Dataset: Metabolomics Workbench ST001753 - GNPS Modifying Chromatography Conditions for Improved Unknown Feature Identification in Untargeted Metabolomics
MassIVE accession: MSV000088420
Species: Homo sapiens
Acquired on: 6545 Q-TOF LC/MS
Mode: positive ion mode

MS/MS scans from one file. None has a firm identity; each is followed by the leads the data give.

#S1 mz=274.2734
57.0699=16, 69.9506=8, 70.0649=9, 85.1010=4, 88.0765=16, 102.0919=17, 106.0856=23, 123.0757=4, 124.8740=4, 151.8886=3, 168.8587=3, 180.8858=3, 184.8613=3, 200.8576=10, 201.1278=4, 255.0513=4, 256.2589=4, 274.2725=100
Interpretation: Tentatively Lauryldiethanolamine, CCCCCCCCCCCCN(CCO)CCO or a related isomer (C16H35NO2, [M+H]+).
Assigned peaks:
57.0699 C4H9+
70.0649 C4H8N+
85.1010 C6H13+
88.0765 C4H10NO+
102.0919 C5H12NO+
106.0856 C4H12NO2+
274.2725 C16H36NO2+ (precursor)
Chance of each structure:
58% Lauryldiethanolamine, CCCCCCCCCCCCN(CCO)CCO as [M+H]+
33% Palmitic acid, CCCCCCCCCCCCCCCC(=O)O as [M+NH4]+
9% none of these

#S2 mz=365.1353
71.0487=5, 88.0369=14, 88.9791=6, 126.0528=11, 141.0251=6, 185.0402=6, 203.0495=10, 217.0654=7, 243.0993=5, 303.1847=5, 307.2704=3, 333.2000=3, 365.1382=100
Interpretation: Not annotated.

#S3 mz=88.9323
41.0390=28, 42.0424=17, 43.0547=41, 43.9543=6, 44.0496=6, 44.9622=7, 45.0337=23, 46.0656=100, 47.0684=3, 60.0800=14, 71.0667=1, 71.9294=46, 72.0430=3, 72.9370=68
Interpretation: Reads as iron adduct ion (FeHO2+).
